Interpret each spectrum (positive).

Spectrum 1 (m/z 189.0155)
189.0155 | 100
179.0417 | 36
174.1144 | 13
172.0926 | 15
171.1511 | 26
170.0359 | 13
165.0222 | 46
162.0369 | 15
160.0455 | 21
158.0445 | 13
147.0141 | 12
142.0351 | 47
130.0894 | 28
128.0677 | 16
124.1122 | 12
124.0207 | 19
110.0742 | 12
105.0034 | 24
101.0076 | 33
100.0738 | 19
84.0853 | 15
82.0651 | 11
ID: Not annotated. RT 16 s.

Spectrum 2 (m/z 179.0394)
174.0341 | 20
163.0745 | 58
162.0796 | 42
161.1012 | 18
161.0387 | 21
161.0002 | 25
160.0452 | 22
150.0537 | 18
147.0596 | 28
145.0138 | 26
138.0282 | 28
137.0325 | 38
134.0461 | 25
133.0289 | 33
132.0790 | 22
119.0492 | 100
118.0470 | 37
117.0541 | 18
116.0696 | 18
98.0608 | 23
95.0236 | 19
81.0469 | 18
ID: No annotation. RT 16 s.

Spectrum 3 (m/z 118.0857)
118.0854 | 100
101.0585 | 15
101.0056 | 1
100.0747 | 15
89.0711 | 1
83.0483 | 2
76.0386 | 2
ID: The ion is C5H12NO2+. RT 17 s.
Annotated peaks: 76.0386: C2H6NO2+ (C3H6 lost); 83.0483: C5H7O+ (H2O + NH3 lost); 100.0747: C5H10NO+ (H2O lost); 118.0854: C5H12NO2+ precursor

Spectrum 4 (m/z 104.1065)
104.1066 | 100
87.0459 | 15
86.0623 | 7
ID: Tentative composition C5H14NO+. Possibly formed in the source. RT 17 s.

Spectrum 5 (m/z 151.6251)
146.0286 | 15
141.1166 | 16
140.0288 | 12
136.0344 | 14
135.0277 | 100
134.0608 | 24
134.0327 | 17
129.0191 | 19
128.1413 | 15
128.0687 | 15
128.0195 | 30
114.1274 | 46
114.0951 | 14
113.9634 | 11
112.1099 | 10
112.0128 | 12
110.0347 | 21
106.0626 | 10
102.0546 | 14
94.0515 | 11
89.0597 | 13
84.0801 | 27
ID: No annotation. RT 17 s.

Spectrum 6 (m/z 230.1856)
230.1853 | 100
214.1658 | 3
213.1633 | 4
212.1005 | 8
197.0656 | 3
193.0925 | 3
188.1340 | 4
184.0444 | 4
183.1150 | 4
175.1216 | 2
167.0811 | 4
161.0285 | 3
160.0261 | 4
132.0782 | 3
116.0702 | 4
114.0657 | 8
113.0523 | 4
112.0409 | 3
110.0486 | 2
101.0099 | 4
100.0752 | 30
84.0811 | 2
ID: Tentative composition C11H24N3O2+. RT 19 s.

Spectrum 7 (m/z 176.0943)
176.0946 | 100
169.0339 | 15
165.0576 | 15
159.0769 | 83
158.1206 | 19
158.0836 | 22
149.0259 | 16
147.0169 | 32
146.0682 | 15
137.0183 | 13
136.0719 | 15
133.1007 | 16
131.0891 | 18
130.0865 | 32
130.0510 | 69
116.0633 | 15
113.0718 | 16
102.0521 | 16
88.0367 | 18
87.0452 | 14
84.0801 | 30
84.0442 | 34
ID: Mass differences fit H2O to 158.0836. Small ions: 84.0801 C5H10N+. Commonly read as 84.0801 (lysine or pipecolate immonium), though other structures fit. RT 20 s.

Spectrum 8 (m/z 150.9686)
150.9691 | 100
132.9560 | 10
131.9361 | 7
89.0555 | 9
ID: Tentative composition C3H3O5S+. This scan alone may not settle the call. RT 63 s.

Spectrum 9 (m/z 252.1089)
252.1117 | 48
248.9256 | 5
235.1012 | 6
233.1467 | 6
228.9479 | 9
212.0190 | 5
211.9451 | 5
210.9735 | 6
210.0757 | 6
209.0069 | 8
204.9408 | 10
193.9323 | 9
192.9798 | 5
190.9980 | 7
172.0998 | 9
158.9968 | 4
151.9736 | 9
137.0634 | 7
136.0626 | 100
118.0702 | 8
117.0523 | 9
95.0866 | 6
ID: Ion C10H14N5O3+, likely [M+H]+ of C10H13N5O3; structure open. RT 68 s.
Annotated peaks: 136.0626: C7H8N2O+•
Chance of each structure for C10H13N5O3 [M+H]+: cordycepin, Nc1ncnc2c1ncn2C1OC(CO)CC1O: 0.19; Oxetanocin A, Nc1ncnc2c1ncn2C1OC(CO)C1CO: 0.07; Nc1ncnc2c1ncn2C1OCC(CO)C1O: 0.05; Deoxyadenosine, Nc1ncnc2c1ncn2C1CC(O)C(CO)O1: 0.04; not listed: 0.65

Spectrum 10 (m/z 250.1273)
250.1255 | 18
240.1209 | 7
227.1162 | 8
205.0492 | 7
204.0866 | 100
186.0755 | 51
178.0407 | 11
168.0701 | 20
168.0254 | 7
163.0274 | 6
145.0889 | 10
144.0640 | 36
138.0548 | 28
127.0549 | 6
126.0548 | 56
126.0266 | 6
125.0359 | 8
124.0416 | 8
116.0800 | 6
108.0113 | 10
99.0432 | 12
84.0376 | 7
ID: Ranked ion formulas (unconfirmed): C10H20NO6+ (42% of fragment height). RT 93 s.

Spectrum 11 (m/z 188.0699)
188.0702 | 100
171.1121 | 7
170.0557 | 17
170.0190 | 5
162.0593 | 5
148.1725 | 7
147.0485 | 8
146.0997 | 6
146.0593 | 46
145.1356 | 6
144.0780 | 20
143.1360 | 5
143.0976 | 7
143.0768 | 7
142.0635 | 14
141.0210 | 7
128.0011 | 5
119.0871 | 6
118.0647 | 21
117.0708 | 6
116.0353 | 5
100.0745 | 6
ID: The ion is C11H10NO2+. RT 109 s.

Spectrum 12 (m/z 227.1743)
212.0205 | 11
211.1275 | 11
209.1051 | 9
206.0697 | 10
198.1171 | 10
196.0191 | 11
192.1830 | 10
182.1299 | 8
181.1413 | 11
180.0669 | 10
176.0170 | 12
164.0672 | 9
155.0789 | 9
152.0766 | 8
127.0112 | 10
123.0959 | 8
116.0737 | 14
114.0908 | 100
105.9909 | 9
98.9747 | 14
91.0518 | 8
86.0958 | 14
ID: Tentative composition C12H23N2O2+. This spectrum alone may not be enough to confirm it. RT 109 s.
Annotated peaks: 86.0958: C5H12N+; 114.0908: C6H12NO+

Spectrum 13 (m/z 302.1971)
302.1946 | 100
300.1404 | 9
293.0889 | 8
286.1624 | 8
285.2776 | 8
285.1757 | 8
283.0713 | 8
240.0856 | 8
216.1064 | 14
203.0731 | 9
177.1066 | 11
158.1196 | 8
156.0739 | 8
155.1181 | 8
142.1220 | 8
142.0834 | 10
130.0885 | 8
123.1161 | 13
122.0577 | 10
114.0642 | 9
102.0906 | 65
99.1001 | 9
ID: Small ions: 155.1181 C8H15N2O+, 123.1161 C9H15+. RT 110 s.

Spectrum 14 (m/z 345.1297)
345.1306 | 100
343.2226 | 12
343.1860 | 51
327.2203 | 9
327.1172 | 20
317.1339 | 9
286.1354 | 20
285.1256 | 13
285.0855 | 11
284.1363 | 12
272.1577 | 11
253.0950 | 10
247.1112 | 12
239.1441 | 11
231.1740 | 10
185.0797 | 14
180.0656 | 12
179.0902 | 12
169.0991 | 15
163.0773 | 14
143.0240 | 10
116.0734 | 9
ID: Mass differences fit CO to 317.1339. RT 114 s.

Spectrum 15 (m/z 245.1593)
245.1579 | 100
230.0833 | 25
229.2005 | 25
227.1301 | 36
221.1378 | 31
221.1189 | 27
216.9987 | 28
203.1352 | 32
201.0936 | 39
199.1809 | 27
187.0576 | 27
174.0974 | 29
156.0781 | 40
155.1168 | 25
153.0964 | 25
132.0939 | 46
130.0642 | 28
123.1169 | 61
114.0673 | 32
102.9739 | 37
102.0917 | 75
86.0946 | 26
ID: Small ions: 102.0917 C5H12NO+. RT 117 s.

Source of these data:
Species: Mus musculus
Instrument: maXis
This injection: health: autism spectrum disorder model
Data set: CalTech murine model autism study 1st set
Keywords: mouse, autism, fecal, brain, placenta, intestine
